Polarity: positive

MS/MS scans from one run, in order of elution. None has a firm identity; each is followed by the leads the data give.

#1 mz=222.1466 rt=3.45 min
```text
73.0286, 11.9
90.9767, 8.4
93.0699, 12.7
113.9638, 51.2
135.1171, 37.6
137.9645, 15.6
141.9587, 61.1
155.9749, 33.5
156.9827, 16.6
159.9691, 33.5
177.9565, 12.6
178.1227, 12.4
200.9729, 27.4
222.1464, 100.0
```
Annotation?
The ion is C11H21NNaO2+. This ion alone may not settle the call. Some main peaks are unassigned, so the spectrum may be mixed.

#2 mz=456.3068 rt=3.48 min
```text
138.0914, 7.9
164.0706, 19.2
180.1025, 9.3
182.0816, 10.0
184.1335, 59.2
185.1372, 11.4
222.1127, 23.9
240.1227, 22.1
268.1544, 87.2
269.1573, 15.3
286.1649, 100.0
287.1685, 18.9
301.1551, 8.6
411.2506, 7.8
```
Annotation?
Low-mass fragments fit 138.0914 C8H12NO+. Tentative formulas, best first: C23H42N3O6+, score 0.49.

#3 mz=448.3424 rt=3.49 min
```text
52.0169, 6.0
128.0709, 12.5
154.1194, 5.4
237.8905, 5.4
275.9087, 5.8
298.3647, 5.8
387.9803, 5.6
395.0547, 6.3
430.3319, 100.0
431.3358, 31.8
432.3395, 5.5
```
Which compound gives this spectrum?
The ion is C27H46NO4+. A better scan would help confirm this.
Peak formulas, by exact mass: 430.3319: C27H44NO3+ (H2O lost) | 128.0709: C6H10NO2+

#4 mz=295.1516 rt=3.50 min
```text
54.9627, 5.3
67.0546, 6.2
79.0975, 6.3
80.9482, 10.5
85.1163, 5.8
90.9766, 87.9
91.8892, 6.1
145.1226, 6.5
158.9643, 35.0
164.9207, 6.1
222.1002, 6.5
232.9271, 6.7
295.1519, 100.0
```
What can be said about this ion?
Ion formula probably C14H24NaO5+. This ion alone may not settle the call. Some main peaks are unassigned, so the spectrum may be mixed.

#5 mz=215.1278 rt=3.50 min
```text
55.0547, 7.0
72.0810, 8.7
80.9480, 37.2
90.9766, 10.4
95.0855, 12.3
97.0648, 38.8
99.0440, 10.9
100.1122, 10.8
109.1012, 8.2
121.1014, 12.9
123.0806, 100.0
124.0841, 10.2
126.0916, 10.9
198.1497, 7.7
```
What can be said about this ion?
Ion C11H19O4+, likely [M+H]+ of C11H18O4; structure open.
Ranked candidates for C11H18O4 [M+H]+: COC1OC2(C)CC3CCCCC31OO2 (13%) | other (87%)
Peak formulas, by exact mass: 123.0806: C8H11O+ (C3H8O3 lost) | 121.1014: C9H13+ (C2H6O4 lost) | 109.1012: C8H13+ (C3H6O4 lost) | 99.0440: C5H7O2+ (C6H12O2 lost) | 97.0648: C6H9O+ (C5H10O3 lost) | 95.0855: C7H11+ (C4H8O4 lost) | 55.0547: C4H7+ (C7H12O4 lost)

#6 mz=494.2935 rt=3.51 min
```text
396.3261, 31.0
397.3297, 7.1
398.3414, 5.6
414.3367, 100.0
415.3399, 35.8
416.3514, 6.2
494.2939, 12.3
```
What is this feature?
Ion C27H44NO5S+, likely [M+H]+ of C27H43NO5S; structure open.
Peak formulas, by exact mass: 494.2939: C27H44NO5S+ (precursor) | 414.3367: C27H44NO2+ (SO3 lost) | 398.3414: C27H44NO+ (O4S lost) | 396.3261: C27H42NO+ (H2O4S lost)

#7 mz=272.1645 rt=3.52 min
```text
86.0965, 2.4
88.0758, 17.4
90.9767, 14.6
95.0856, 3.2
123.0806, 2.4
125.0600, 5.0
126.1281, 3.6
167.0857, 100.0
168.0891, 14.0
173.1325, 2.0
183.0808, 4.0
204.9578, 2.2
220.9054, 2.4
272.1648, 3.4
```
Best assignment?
[M+H]+ of C17H21NO2, probably Diphenhydramine-N-oxide, C[N+](C)([O-])CCOC(c1ccccc1)c1ccccc1. Class: Benzene and substituted derivatives.
Ranked candidates for C17H21NO2 [M+H]+: Diphenhydramine-N-oxide, C[N+](C)([O-])CCOC(c1ccccc1)c1ccccc1 (89%) | other (11%)
Peak formulas, by exact mass: 272.1648: C17H22NO2+ (precursor) | 183.0808: C13H11O+ (*OC(c1ccccc1)c1ccccc1) | 167.0857: C13H11+ (*C(c1ccccc1)c1ccccc1) | 125.0600: C7H9O2+ (C10H13N lost) | 88.0758: C4H10NO+ (*CC[N+](C)(C)[O-])

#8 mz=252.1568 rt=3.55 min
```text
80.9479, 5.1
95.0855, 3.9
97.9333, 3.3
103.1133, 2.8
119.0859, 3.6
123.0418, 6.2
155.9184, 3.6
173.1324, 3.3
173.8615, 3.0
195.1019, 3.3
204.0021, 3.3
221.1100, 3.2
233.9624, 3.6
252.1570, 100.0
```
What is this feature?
Ion formula probably C12H23NNaO3+. A better scan would help confirm this.

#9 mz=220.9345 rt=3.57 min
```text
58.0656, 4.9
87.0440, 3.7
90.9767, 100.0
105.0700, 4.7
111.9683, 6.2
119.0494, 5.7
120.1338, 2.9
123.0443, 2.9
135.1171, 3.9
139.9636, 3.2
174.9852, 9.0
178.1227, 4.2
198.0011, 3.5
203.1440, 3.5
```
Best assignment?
Reads as inorganic or metal-containing ion. A better scan would help confirm this.

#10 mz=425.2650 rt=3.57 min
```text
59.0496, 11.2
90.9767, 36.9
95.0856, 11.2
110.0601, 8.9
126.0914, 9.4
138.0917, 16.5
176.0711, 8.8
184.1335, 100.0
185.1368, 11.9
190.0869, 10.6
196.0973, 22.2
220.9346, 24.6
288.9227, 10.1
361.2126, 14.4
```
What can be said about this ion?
Low-mass fragments fit 138.0917 C8H12NO+, 126.0914 C7H12NO+, 110.0601 C6H8NO+, 95.0856 C7H11+, 59.0496 C3H7O+.

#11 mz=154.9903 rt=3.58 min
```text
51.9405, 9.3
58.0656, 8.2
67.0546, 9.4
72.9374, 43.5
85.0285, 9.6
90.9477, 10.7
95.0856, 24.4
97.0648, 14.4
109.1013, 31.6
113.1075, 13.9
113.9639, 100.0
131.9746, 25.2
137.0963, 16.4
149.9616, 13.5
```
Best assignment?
Reads as iron adduct ion (FeC4H7N2O+).

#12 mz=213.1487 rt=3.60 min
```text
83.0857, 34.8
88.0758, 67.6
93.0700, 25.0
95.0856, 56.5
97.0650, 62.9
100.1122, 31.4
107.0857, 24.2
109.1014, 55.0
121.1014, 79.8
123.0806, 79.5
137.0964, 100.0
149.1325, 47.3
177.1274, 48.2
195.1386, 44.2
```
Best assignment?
Losses from the precursor: H2O to 195.1386, 2 H2O to 177.1274, CH2O2 + H2O to 149.1325. Low-mass fragments fit 149.1325 C11H17+, 137.0964 C9H13O+, 123.0806 C8H11O+, 121.1014 C9H13+, 109.1014 C8H13+, 107.0857 C8H11+, 97.0650 C6H9O+, 95.0856 C7H11+, 93.0700 C7H9+, 83.0857 C6H11+.

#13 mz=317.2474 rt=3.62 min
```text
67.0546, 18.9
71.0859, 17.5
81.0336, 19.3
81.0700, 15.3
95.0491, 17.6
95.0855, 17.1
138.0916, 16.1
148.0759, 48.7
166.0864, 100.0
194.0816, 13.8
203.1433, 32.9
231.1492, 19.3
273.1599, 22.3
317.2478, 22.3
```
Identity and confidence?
The ion is C21H33O2+.
Peak formulas, by exact mass: 317.2478: C21H33O2+ (precursor) | 203.1433: C14H19O+ (C7H14O lost) | 95.0855: C7H11+ | 95.0491: C6H7O+ | 81.0700: C6H9+ | 81.0336: C5H5O+ | 71.0859: C5H11+ | 67.0546: C5H7+

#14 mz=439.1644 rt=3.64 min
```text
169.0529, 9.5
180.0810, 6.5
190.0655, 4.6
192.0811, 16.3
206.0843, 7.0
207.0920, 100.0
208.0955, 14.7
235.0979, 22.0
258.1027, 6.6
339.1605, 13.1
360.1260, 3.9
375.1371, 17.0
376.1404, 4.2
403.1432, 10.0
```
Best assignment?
[M+H]+ of C22H23ClN6O2; a weak lead is CC(O)CCc1nc(Cl)c(CO)n1Cc1ccc(-c2ccccc2-c2nn[nH]n2)cc1 or something close to it.
Ranked candidates for C22H23ClN6O2 [M+H]+: CC(O)CCc1nc(Cl)c(CO)n1Cc1ccc(-c2ccccc2-c2nn[nH]n2)cc1 (41%) | CCCC(O)c1nc(Cl)c(CO)n1Cc1ccc(-c2ccccc2-c2nn[nH]n2)cc1 (6%) | other (53%)
Peak formulas, by exact mass: 403.1432: C22H20ClN6+ (2 H2O lost) | 339.1605: C22H19N4+ (H5ClN2O2 lost) | 258.1027: C17H12N3+ (C5H12ClN3O2 lost) | 235.0979: C14H11N4+ | 207.0920: C14H11N2+ | 192.0811: C14H10N+ | 190.0655: C14H8N+ | 180.0810: C13H10N+ | 169.0529: C8H10ClN2+

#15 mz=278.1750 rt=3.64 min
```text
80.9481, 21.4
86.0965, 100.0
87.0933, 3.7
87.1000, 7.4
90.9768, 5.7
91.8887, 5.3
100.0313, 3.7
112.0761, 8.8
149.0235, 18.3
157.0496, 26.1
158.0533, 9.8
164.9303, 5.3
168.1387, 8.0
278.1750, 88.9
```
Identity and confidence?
[M+H]+ of C16H23NO3, probably O=C(CCCCc1ccc(O)c(O)c1)N1CCCCC1. Class: Piperidines.
Ranked candidates for C16H23NO3 [M+H]+: O=C(CCCCc1ccc(O)c(O)c1)N1CCCCC1 (76%) | other (24%)
Peak formulas, by exact mass: 278.1750: C16H24NO3+ (precursor) | 168.1387: C10H18NO+ (*CCCCC(=O)N1CCCCC1) | 149.0235: C8H5O3+ (C8H19N lost) | 112.0761: C6H10NO+ (*C(=O)N1CCCCC1) | 86.0965: C5H12N+ (*N1CCCCC1)

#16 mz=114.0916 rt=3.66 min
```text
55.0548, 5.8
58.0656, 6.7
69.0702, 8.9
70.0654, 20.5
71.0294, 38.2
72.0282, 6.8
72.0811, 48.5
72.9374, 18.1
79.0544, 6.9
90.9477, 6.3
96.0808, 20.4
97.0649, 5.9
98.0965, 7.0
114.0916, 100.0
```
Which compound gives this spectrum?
Ion C6H12NO+, likely [M+H]+ of C6H11NO; structure open.
Ranked candidates for C6H11NO [M+H]+: 3-iminohexan-2-one, CCCC(=N)C(C)=O (8%) | 2-Acetylpyrrolidine, CC(=O)C1CCCN1 (5%) | 5-iminohexan-2-one, CC(=N)CCC(C)=O (3%) | other (84%)
Peak formulas, by exact mass: 114.0916: C6H12NO+ (precursor) | 97.0649: C6H9O+ (NH3 lost) | 96.0808: C6H10N+ (H2O lost) | 79.0544: C6H7+ (H2O + NH3 lost) | 72.0811: C4H10N+ (C2H2O lost) | 70.0654: C4H8N+ (C2H4O lost) | 69.0702: C5H9+ (CH3NO lost) | 58.0656: C3H8N+ (C3H4O lost) | 55.0548: C4H7+ (C2H5NO lost)

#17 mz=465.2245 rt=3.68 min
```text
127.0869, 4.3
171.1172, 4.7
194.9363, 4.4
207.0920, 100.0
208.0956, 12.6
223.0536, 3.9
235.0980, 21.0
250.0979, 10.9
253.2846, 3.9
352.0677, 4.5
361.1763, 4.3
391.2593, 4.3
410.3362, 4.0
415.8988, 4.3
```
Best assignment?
Ion formula probably C24H29N6O4+.
Peak formulas, by exact mass: 250.0979: C15H12N3O+ | 235.0980: C14H11N4+ | 207.0920: C14H11N2+ | 171.1172: C13H15+ | 127.0869: C6H11N2O+

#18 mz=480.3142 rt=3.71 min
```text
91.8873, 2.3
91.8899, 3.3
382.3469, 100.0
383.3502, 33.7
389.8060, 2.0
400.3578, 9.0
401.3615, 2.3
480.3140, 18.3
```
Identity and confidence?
Ion C27H46NO4S+, likely [M+H]+ of C27H45NO4S; structure open. Class: Steroids and steroid derivatives.
Peak formulas, by exact mass: 480.3140: C27H46NO4S+ (precursor) | 400.3578: C27H46NO+ (SO3 lost) | 382.3469: C27H44N+ (H2O4S lost)

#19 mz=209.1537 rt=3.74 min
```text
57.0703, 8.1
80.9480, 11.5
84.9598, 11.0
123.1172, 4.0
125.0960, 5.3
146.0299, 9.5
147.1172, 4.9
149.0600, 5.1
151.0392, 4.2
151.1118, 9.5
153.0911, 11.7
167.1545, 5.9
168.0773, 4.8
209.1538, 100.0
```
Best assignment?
Losses from the precursor: C4H8 to 153.0911. Low-mass fragments fit 167.1545 C10H19N2+, 153.0911 C9H13O2+, 151.1118 C10H15O+, 147.1172 C11H15+, 125.0960 C8H13O+, 123.1172 C9H15+, 57.0703 C4H9+.

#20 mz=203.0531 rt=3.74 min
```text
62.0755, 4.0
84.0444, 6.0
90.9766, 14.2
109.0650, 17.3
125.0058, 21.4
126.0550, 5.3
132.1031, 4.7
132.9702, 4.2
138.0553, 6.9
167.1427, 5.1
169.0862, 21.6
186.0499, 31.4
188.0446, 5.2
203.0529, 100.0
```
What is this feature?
The ion is C12H11OS+. A better scan would help confirm this.

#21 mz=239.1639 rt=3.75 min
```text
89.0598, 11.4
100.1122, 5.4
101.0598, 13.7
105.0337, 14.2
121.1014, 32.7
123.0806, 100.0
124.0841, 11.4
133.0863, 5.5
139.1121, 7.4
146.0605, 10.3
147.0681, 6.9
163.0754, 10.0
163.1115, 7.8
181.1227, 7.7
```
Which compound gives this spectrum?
Ion C14H23O3+, likely [M+H]+ of C14H22O3; structure open.
Peak formulas, by exact mass: 181.1227: C11H17O2+ (C3H6O lost) | 163.1115: C11H15O+ (C3H8O2 lost) | 139.1121: C9H15O+ (C5H8O2 lost) | 123.0806: C8H11O+ (C6H12O2 lost) | 121.1014: C9H13+ (C5H10O3 lost) | 105.0337: C7H5O+ (C7H18O2 lost) | 101.0598: C5H9O2+ (C9H14O lost)

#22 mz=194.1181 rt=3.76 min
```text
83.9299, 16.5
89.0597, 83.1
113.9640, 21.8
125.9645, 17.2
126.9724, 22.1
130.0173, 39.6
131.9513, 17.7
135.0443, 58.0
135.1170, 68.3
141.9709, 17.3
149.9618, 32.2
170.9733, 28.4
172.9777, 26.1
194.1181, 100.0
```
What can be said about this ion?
Ion formula probably C11H16NO2+.

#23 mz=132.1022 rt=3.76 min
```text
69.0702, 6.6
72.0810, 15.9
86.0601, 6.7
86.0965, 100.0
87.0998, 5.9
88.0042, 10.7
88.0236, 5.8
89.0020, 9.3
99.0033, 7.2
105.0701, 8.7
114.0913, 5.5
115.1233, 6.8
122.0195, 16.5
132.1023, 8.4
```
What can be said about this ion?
[M+H]+ of C6H13NO2; a weak lead is Leucine, CC(C)CC(N)C(=O)O or something close to it. Class: Carboxylic acids and derivatives.
Ranked candidates for C6H13NO2 [M+H]+: Leucine, CC(C)CC(N)C(=O)O (65%) | Isoleucine, CCC(C)C(N)C(=O)O (8%) | other (27%)
Peak formulas, by exact mass: 132.1023: C6H14NO2+ (precursor) | 114.0913: C6H12NO+ (H2O lost) | 86.0965: C5H12N+ (CH2O2 lost) | 86.0601: C4H8NO+ (C2H6O lost) | 72.0810: C4H10N+ (C2H4O2 lost) | 69.0702: C5H9+ (CH5NO2 lost)

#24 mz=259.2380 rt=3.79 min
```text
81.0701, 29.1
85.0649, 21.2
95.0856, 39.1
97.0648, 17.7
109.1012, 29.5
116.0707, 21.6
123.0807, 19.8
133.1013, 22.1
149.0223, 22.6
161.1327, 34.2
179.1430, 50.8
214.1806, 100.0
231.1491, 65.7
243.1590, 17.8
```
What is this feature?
Losses from the precursor: C2H7N to 214.1806. Low-mass fragments fit 116.0707 C5H10NO2+, 109.1012 C8H13+, 95.0856 C7H11+, 85.0649 C5H9O+, 81.0701 C6H9+.

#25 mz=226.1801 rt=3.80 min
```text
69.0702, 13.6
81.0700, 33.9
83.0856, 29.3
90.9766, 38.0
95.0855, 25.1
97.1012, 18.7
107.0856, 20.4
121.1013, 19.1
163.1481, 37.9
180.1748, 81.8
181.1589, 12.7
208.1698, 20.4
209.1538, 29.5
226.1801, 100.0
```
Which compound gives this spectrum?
Ion formula probably C13H24NO2+.
Peak formulas, by exact mass: 226.1801: C13H24NO2+ (precursor) | 209.1538: C13H21O2+ (NH3 lost) | 208.1698: C13H22NO+ (H2O lost) | 181.1589: C12H21O+ (CH3NO lost) | 180.1748: C12H22N+ (CH2O2 lost) | 163.1481: C12H19+ (CH5NO2 lost) | 121.1013: C9H13+ (C4H11NO2 lost) | 107.0856: C8H11+ (C5H13NO2 lost) | 97.1012: C7H13+ (C6H11NO2 lost) | 95.0855: C7H11+ (C6H13NO2 lost) | 83.0856: C6H11+ (C7H13NO2 lost) | 81.0700: C6H9+ (C7H15NO2 lost) | 69.0702: C5H9+ (C8H15NO2 lost)

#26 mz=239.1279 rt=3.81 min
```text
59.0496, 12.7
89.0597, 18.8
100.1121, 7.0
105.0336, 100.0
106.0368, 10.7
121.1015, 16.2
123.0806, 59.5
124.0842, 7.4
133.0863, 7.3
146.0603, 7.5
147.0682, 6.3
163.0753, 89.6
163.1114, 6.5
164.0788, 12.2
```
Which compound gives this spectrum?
Ion C13H19O4+, likely [M+H]+ of C13H18O4; structure open. A better scan would help confirm this.
Peak formulas, by exact mass: 163.1114: C11H15O+ (C2H4O3 lost) | 163.0753: C10H11O2+ (C3H8O2 lost) | 133.0863: C6H13O3+ (C7H6O lost) | 123.0806: C8H11O+ (C5H8O3 lost) | 121.1015: C9H13+ (C4H6O4 lost) | 105.0336: C7H5O+ (C6H14O3 lost) | 89.0597: C4H9O2+ (C9H10O2 lost) | 59.0496: C3H7O+ (C10H12O3 lost)

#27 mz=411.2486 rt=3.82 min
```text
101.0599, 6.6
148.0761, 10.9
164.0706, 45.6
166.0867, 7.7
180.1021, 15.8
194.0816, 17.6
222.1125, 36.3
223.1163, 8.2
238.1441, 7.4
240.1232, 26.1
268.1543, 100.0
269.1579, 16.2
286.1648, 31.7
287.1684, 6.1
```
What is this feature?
Ion C21H35N2O6+, likely [M+H]+ of C21H34N2O6; structure open.
Peak formulas, by exact mass: 286.1648: C14H24NO5+ (C7H11NO lost) | 268.1543: C14H22NO4+ (C7H13NO2 lost) | 240.1232: C12H18NO4+ (C9H17NO2 lost) | 238.1441: C13H20NO3+ (C8H15NO3 lost) | 222.1125: C12H16NO3+ (C9H19NO3 lost) | 194.0816: C10H12NO3+ | 180.1021: C10H14NO2+ | 166.0867: C9H12NO2+ | 164.0706: C9H10NO2+ | 148.0761: C9H10NO+ | 101.0599: C5H9O2+

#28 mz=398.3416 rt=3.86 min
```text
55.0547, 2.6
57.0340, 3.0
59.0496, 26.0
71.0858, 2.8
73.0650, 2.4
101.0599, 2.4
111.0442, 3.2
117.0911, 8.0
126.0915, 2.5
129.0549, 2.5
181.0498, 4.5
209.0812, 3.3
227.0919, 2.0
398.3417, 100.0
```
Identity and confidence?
Ion formula probably C27H44NO+. A better scan would help confirm this.
Peak formulas, by exact mass: 398.3417: C27H44NO+ (precursor) | 126.0915: C7H12NO+ | 73.0650: C4H9O+ | 71.0858: C5H11+ | 59.0496: C3H7O+ | 57.0340: C3H5O+ | 55.0547: C4H7+

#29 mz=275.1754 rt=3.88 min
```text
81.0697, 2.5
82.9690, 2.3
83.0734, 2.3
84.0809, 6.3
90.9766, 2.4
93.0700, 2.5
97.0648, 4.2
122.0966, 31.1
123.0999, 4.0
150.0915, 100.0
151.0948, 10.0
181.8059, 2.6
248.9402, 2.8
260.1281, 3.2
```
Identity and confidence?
The ion is C16H23N2O2+. A better scan would help confirm this.
Peak formulas, by exact mass: 150.0915: C9H12NO+ (C7H11NO lost) | 122.0966: C8H12N+ (C8H11NO2 lost) | 97.0648: C6H9O+ (C10H14N2O lost) | 84.0809: C5H10N+ (C11H13NO2 lost)
